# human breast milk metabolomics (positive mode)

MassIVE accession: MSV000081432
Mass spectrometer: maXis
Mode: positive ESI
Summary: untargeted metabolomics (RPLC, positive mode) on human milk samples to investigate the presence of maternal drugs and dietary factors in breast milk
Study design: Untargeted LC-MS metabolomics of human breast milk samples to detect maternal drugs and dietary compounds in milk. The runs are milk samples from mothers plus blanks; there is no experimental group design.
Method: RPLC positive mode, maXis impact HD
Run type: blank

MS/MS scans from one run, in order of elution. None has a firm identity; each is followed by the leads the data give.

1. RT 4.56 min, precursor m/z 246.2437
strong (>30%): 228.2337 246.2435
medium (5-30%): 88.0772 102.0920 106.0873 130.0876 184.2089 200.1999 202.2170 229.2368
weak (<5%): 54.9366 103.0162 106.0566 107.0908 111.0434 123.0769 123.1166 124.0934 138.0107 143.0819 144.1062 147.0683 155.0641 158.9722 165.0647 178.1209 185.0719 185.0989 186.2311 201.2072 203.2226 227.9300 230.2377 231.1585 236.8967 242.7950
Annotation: Ion formula probably C14H32NO2+.
Peak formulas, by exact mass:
- 246.2435 C14H32NO2+ (precursor)
- 228.2337 C14H30NO+ (H2O lost)
- 202.2170 C12H28NO+ (C2H4O lost)
- 200.1999 C12H26NO+ (C2H6O lost)
- 123.1166 C9H15+
- 106.0873 C4H12NO2+
- 102.0920 C5H12NO+
- 88.0772 C4H10NO+
Ranked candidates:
- Myristic acid, CCCCCCCCCCCCCC(=O)O as [M+NH4]+ (25%)
- 2-[decyl(2-hydroxyethyl)amino]ethanol, CCCCCCCCCCN(CCO)CCO as [M+H]+ (3%)
- none of these (72%)

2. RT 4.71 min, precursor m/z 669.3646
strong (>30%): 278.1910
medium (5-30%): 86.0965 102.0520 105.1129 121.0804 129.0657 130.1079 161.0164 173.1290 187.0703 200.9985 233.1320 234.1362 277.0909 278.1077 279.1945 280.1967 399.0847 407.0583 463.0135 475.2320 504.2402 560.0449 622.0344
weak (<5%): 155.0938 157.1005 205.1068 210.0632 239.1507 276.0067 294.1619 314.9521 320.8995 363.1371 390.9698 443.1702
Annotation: Ion formula probably C42H50N2NaO4+. This scan alone may not settle the call.
Peak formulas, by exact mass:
- 443.1702 C28H24N2NaO2+
- 239.1507 C14H20N2Na+
- 129.0657 C5H9N2O2+
- 86.0965 C5H12N+
Ranked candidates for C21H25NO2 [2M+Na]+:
- CN(C)CCCC1(OC=O)c2ccccc2CCc2ccccc21 (in silico) (12%)
- none of these (88%)

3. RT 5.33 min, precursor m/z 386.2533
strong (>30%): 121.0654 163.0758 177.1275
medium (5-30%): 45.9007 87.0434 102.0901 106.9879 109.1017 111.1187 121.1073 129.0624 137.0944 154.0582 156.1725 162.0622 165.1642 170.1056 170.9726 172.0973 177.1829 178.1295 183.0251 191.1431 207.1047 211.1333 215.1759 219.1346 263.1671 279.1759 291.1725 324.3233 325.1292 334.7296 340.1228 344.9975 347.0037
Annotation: Ion formula probably C20H36NO6+.
Peak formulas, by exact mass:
- 211.1333 C12H19O3+
- 191.1431 C13H19O+
- 177.1275 C12H17O+
- 172.0973 C8H14NO3+
- 165.1642 C12H21+
- 163.0758 C10H11O2+
- 121.0654 C8H9O+
- 111.1187 C8H15+
- 109.1017 C8H13+
- 102.0901 C5H12NO+
- 87.0434 C4H7O2+
Ranked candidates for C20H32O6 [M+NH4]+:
- Cc1cc(CCC(=O)OCCOCCOCCO)cc(C(C)(C)C)c1O (14%)
- none of these (86%)

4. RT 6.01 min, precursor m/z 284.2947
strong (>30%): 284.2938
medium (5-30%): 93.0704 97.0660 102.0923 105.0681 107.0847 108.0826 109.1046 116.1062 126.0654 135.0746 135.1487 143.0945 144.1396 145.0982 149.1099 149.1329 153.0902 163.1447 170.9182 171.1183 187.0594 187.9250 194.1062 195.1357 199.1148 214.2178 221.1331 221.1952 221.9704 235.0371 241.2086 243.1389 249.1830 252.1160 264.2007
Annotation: Ion formula probably C18H38NO+.

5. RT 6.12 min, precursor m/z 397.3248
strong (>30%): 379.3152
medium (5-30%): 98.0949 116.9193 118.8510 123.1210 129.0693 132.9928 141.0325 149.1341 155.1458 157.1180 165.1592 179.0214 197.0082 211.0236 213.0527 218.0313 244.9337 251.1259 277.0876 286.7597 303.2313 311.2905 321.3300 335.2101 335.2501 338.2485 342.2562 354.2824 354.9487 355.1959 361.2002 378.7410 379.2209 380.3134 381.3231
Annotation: Losses from the precursor: H2O to 379.3152. Fragments with one fitting formula: 149.1341 C11H17+. Ranked ion formulas (unconfirmed): C26H41N2O+ (score 0.22, explains 27%).

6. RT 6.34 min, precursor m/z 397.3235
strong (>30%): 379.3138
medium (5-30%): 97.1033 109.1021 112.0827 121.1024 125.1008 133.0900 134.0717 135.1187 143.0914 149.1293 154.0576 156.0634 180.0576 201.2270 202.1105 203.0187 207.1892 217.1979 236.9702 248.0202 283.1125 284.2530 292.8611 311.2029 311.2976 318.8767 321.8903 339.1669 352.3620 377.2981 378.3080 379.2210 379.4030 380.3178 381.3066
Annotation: Losses from the precursor: H2O to 379.3138. Fragments with one fitting formula: 135.1187 C10H15+, 121.1024 C9H13+, 109.1021 C8H13+. Ranked ion formulas (unconfirmed): C26H41N2O+ (score 0.47, explains 51%).

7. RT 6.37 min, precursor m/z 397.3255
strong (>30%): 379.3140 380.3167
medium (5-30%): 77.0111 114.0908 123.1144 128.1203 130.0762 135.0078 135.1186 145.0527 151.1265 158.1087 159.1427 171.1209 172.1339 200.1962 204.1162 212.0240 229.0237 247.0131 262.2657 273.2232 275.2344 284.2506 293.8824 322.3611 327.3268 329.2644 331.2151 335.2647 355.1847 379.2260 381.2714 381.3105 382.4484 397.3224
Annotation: Losses from the precursor: H2O to 379.3140. Fragments with one fitting formula: 135.1186 C10H15+. Ranked ion formulas (unconfirmed): C26H41N2O+ (score 0.14, explains 42%).

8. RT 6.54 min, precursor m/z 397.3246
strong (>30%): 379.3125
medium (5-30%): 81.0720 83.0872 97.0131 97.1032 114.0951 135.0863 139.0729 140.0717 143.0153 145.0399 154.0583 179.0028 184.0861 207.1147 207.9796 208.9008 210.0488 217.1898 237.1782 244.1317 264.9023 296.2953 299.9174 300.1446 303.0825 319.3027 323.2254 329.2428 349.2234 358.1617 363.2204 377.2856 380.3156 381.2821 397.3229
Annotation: Losses from the precursor: H2O to 379.3125. Fragments with one fitting formula: 83.0872 C6H11+. Ranked ion formulas (unconfirmed): C26H41N2O+ (score 0.30, explains 41%).

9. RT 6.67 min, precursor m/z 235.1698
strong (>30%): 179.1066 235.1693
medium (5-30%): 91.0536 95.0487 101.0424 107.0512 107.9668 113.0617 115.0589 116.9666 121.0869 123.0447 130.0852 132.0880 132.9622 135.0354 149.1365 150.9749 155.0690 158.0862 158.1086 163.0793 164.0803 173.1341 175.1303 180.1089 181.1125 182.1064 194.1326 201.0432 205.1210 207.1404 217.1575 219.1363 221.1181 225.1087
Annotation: Ion C15H23O2+, likely [M+H]+ of C15H22O2; structure open.
Peak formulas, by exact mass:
- 235.1693 C15H23O2+ (precursor)
- 219.1363 C14H19O2+ (CH4 lost)
- 217.1575 C15H21O+ (H2O lost)
- 207.1404 C13H19O2+ (C2H4 lost)
- 205.1210 C13H17O2+ (C2H6 lost)
- 179.1066 C11H15O2+ (C4H8 lost)
- 173.1341 C13H17+ (C2H6O2 lost)
- 123.0447 C7H7O2+
- 95.0487 C6H7O+
- 91.0536 C7H7+

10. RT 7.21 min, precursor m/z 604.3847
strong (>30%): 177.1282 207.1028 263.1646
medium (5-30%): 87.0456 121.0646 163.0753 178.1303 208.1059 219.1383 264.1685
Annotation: Likely Cc1cc(CCC(=O)OCCOCCOCCOC(=O)CCc2cc(C)c(O)c(C(C)(C)C)c2)cc(C(C)(C)C)c1O (C34H50O8, [M+NH4]+).
Peak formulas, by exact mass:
- 263.1646 C16H23O3+ from *CCOC(=O)CCc1cc(C)c(O)c(C(C)(C)C)c1
- 219.1383 C14H19O2+ from *C(=O)CCc1cc(C)c(O)c(C(C)(C)C)c1
- 207.1028 C12H15O3+
- 177.1282 C12H17O+ from *Cc1cc(C)c(O)c(C(C)(C)C)c1
- 163.0753 C10H11O2+
- 121.0646 C8H9O+
- 87.0456 C4H7O2+
Ranked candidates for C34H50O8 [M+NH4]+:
- Cc1cc(CCC(=O)OCCOCCOCCOC(=O)CCc2cc(C)c(O)c(C(C)(C)C)c2)cc(C(C)(C)C)c1O (84%)
- none of these (16%)

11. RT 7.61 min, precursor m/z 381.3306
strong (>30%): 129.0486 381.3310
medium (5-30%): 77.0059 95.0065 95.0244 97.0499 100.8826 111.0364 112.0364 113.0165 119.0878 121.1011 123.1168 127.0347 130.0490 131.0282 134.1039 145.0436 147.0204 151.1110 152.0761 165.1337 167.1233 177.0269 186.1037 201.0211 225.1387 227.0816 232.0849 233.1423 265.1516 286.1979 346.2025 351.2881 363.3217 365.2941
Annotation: Losses from the precursor: H2O to 363.3217.

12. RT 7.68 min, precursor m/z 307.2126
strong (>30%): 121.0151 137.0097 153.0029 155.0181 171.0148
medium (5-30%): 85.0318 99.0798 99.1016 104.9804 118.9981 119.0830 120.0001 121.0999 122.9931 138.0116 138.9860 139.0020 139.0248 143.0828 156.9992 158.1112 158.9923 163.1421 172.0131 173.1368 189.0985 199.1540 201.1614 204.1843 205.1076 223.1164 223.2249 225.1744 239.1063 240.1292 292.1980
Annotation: Unknown.

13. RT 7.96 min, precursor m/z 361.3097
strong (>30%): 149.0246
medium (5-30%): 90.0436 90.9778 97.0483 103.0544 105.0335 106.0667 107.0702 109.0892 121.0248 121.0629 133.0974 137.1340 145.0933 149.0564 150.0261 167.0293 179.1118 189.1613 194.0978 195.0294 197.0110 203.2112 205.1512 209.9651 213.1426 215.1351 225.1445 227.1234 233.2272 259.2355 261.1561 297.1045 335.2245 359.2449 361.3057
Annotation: Fragments with one fitting formula: 137.1340 C10H17+, 107.0702 C4H11O3+.

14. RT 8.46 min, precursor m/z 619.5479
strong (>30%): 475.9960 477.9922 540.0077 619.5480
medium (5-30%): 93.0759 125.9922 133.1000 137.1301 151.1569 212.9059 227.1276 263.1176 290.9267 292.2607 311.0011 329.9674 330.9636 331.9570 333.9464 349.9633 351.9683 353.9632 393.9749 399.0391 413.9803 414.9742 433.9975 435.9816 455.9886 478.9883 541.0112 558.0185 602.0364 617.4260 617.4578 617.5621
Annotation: Likely inorganic or metal-containing ion. This scan alone may not settle the call.

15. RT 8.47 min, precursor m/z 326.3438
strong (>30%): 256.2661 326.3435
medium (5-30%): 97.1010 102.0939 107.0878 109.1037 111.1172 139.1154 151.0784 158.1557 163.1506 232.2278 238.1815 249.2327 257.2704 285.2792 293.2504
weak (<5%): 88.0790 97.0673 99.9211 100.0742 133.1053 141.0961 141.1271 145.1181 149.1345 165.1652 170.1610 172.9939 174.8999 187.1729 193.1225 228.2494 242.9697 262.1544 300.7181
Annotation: Tentatively amylamine-C16:0, CCCCCCCCCCCCCCCC(=O)NCCCCC or a related isomer (C21H43NO, [M+H]+).
Peak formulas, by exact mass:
- 326.3435 C21H44NO+ (precursor)
- 256.2661 C16H34NO+ (C5H10 lost)
- 165.1652 C12H21+
- 158.1557 C9H20NO+
- 149.1345 C11H17+
- 141.1271 C9H17O+
- 111.1172 C8H15+
- 97.1010 C7H13+
Ranked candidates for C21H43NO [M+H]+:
- amylamine-C16:0, CCCCCCCCCCCCCCCC(=O)NCCCCC (14%)
- N-(3-methylbutyl)hexadecanamide, CCCCCCCCCCCCCCCC(=O)NCCC(C)C (4%)
- none of these (82%)

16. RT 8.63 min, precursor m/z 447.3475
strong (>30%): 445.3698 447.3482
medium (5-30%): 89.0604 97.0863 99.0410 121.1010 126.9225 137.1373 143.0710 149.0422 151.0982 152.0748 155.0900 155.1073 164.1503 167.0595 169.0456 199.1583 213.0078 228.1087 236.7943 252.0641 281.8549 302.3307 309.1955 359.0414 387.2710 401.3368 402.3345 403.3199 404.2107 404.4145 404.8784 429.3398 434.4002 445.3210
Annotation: Ion formula probably C28H47O4+. Much of the strong signal is not assigned to this ion.
